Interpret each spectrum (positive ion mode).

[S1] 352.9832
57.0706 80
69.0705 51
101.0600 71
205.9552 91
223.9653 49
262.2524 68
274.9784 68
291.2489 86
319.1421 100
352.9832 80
Low-mass fragments fit 101.0600 C5H9O2+, 69.0705 C5H9+. Observed at 38.2 min.

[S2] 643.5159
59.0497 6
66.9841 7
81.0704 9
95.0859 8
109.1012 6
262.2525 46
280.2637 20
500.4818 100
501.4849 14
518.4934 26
The ion is C36H72N2O5P+. Observed at 38.2 min.

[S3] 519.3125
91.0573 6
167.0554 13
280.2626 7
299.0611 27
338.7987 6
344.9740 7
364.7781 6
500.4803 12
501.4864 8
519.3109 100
Reads as siloxane background ion. This scan alone may not settle the call. Estimated probability 0.93. Observed at 38.2 min.

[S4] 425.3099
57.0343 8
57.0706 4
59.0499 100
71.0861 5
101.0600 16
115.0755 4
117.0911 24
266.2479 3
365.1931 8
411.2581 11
[M+H]+ of C21H44O8; probably PPG (7), CC(O)COC(C)COC(C)COC(C)COC(C)COC(C)COC(C)CO or a near isomer. Likely class: Organooxygen compounds. Estimated probability 0.84. Observed at 38.2 min.
Chance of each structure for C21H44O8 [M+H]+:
- PPG (7), CC(O)COC(C)COC(C)COC(C)COC(C)COC(C)COC(C)CO (0.33)
- CC(O)COCC(C)OCC(C)OCC(C)OCC(C)OCC(C)OCC(C)O (0.06)
- none of these (0.61)

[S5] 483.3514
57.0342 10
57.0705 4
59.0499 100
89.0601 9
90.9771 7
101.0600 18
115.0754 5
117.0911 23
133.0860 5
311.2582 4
[M+H]+ of C24H50O9; probably PPG (8), CC(O)COC(C)COC(C)COC(C)COC(C)COC(C)COC(C)COC(C)CO or a near isomer. Likely class: Organooxygen compounds. Estimated probability 0.81. Observed at 38.2 min.
Chance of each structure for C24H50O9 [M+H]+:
- PPG (8), CC(O)COC(C)COC(C)COC(C)COC(C)COC(C)COC(C)COC(C)CO (0.23)
- CC(O)COC(C)COC(C)COC(C)COCC(C)OCC(C)OCC(C)OCC(C)O (0.13)
- none of these (0.64)

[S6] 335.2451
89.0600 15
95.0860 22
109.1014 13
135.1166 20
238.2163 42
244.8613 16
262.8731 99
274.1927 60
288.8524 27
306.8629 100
Low-mass fragments fit 135.1166 C10H15+, 109.1014 C8H13+, 95.0860 C7H11+, 89.0600 C4H9O2+. Observed at 38.2 min.

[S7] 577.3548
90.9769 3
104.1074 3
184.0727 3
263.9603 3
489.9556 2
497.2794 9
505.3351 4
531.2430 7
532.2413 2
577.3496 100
Low-mass fragments fit 104.1074 C5H14NO+. Often a marker: 104.1074 (choline); isomers are possible. Observed at 38.3 min.

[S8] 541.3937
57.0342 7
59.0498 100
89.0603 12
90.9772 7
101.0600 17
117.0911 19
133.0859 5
Tentatively PPG (9), CC(O)COC(C)COC(C)COC(C)COC(C)COC(C)COC(C)COC(C)COC(C)CO (C27H56O10, [M+H]+). Likely class: Organooxygen compounds. Estimated probability 0.63. Observed at 38.3 min.
Chance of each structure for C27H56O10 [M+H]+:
- PPG (9), CC(O)COC(C)COC(C)COC(C)COC(C)COC(C)COC(C)COC(C)COC(C)CO (0.63)
- none of these (0.37)

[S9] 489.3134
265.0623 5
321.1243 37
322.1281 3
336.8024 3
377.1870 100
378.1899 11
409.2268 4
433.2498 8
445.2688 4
Ion C29H46O4P+, likely [M+H]+ of C29H45O4P; structure open. Observed at 38.3 min.

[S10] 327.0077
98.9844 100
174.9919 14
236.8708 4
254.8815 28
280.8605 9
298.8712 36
Best ion formula, uncertain: C9H19Cl3O4P+. Likely class: Organic phosphoric acids and derivatives. Estimated probability 0.66. Observed at 38.3 min.
Chance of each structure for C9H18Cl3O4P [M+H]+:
- Tris(1-chloro-2-propyl)phosphate, CC(CCl)OP(=O)(OC(C)CCl)OC(C)CCl (0.22)
- none of these (0.78)

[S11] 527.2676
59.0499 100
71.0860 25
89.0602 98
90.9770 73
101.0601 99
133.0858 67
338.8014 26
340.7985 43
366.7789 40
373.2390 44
Best ion formula, uncertain: C29H45KO4P+. This ion alone may not settle the call. Observed at 38.3 min.

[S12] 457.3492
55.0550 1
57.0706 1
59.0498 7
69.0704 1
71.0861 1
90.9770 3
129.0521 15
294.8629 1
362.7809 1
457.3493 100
Low-mass fragments fit 71.0861 C5H11+, 69.0704 C5H9+, 59.0498 C3H7O+, 57.0706 C4H9+. Observed at 38.4 min.

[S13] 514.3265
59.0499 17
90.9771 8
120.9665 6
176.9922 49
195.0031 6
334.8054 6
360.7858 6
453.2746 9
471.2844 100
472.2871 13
Likely the lipid LPE O-20:2 (C25H50NO6P, [M+Na]+). Estimated probability 0.70. Observed at 38.5 min.

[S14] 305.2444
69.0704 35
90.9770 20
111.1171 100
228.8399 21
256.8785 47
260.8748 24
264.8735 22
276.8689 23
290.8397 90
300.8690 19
Low-mass fragments fit 111.1171 C8H15+, 69.0704 C5H9+. Observed at 38.5 min.

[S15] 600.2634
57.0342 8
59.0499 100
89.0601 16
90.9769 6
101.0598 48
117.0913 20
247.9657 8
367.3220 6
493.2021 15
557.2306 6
Low-mass fragments fit 117.0913 C6H13O2+, 101.0598 C5H9O2+, 89.0601 C4H9O2+. Often a marker: 89.0601 (polyethylene glycol unit); isomers are possible. Observed at 38.5 min.

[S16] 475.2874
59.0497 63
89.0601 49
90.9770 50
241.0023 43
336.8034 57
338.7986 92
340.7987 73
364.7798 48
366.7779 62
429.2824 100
Neutral losses: CH2O2 to 429.2824. Low-mass fragments fit 89.0601 C4H9O2+, 59.0497 C3H7O+. Often a marker: 89.0601 (polyethylene glycol unit); isomers are possible. Observed at 38.5 min.

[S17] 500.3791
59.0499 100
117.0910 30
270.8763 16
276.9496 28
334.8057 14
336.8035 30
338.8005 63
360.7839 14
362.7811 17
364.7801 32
Best ion formula, uncertain: C24H54NO9+. This scan alone may not settle the call. Much of the strong signal is not assigned to this ion. Observed at 38.5 min.

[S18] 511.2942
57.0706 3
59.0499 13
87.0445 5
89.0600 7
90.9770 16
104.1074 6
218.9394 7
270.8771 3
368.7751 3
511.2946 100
Best ion formula, uncertain: C29H45NaO4P+. This ion alone may not settle the call. Observed at 38.6 min.

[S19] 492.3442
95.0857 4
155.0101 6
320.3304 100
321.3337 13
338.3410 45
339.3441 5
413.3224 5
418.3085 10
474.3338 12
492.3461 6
The ion is C25H51NO6P+. Observed at 38.6 min.

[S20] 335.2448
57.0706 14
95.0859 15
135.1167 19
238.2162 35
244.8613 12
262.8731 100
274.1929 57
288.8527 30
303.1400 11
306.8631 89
Low-mass fragments fit 135.1167 C10H15+, 95.0859 C7H11+, 57.0706 C4H9+. Observed at 38.7 min.

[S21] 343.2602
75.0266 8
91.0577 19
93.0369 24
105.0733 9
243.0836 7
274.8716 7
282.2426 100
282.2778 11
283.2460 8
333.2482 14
Best ion formula, uncertain: C18H35N2O4+. Estimated probability 0.73. Observed at 38.7 min.

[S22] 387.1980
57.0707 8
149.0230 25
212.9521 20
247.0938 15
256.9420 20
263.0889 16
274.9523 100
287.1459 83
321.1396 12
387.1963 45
No confident match or formula. Observed at 38.7 min.

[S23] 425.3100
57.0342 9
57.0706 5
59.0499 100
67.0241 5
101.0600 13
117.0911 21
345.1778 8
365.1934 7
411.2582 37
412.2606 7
[M+H]+ of C21H44O8; probably PPG (7), CC(O)COC(C)COC(C)COC(C)COC(C)COC(C)COC(C)CO or a near isomer. Likely class: Organooxygen compounds. Estimated probability 0.85. Observed at 38.7 min.
Chance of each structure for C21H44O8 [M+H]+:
- PPG (7), CC(O)COC(C)COC(C)COC(C)COC(C)COC(C)COC(C)CO (0.33)
- CC(O)COCC(C)OCC(C)OCC(C)OCC(C)OCC(C)OCC(C)O (0.06)
- none of these (0.61)

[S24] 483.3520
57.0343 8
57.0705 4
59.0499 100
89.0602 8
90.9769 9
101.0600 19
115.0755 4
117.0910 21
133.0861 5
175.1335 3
[M+H]+ of C24H50O9; probably PPG (8), CC(O)COC(C)COC(C)COC(C)COC(C)COC(C)COC(C)COC(C)CO or a near isomer. Likely class: Organooxygen compounds. Estimated probability 0.80. Observed at 38.7 min.
Chance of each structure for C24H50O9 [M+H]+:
- PPG (8), CC(O)COC(C)COC(C)COC(C)COC(C)COC(C)COC(C)COC(C)CO (0.23)
- CC(O)COC(C)COC(C)COC(C)COCC(C)OCC(C)OCC(C)OCC(C)O (0.13)
- none of these (0.64)

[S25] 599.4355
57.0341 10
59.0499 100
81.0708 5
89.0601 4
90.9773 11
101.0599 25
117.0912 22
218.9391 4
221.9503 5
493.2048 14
[M+H]+ of C30H62O11; a weak lead is CC(O)COC(C)COC(C)COC(C)COC(C)COCC(C)OCC(C)OCC(C)OCC(C)OCC(C)O or something close to it. Likely class: Organooxygen compounds. Estimated probability 0.52. Observed at 38.7 min.
Chance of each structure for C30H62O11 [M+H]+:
- PPG (10), CC(O)COC(C)COC(C)COC(C)COC(C)COC(C)COC(C)COC(C)COC(C)COC(C)CO (0.30)
- CC(O)COC(C)COC(C)COC(C)COC(C)COCC(C)OCC(C)OCC(C)OCC(C)OCC(C)O (0.13)
- none of these (0.57)

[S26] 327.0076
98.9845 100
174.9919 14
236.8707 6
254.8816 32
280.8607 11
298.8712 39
Best ion formula, uncertain: C9H19Cl3O4P+. Likely class: Organic phosphoric acids and derivatives. Estimated probability 0.66. Observed at 38.8 min.
Chance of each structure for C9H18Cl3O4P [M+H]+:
- Tris(1-chloro-2-propyl)phosphate, CC(CCl)OP(=O)(OC(C)CCl)OC(C)CCl (0.22)
- none of these (0.78)

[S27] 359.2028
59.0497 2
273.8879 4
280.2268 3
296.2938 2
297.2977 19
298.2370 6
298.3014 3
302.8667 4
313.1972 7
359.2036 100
Neutral losses: CH2O2 to 313.1972. Low-mass fragments fit 59.0497 C3H7O+. Observed at 38.8 min.

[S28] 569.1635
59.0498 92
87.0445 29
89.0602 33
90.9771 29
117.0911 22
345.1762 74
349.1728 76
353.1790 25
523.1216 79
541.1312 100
Low-mass fragments fit 117.0911 C6H13O2+, 89.0602 C4H9O2+, 87.0445 C4H7O2+, 59.0498 C3H7O+. Often a marker: 89.0602 (polyethylene glycol unit); isomers are possible. Observed at 38.8 min.

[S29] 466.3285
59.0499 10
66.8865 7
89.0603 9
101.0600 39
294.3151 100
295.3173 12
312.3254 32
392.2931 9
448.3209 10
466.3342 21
The ion is C23H49NO6P+. Observed at 38.8 min.

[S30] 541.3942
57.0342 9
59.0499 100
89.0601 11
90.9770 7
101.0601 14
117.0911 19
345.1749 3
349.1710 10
Tentatively PPG (9), CC(O)COC(C)COC(C)COC(C)COC(C)COC(C)COC(C)COC(C)COC(C)CO (C27H56O10, [M+H]+). Likely class: Organooxygen compounds. Estimated probability 0.62. Observed at 38.8 min.
Chance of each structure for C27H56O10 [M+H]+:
- PPG (9), CC(O)COC(C)COC(C)COC(C)COC(C)COC(C)COC(C)COC(C)COC(C)CO (0.62)
- none of these (0.38)

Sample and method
Organism: Bathymodiolus brooksi
Mass spectrometer: Q Exactive
Preparation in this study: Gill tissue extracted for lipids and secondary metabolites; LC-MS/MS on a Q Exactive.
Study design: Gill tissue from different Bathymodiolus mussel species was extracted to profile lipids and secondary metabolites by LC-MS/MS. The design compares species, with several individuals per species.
Material: gill tissue
Title: Bathymodiolus comp
Accession: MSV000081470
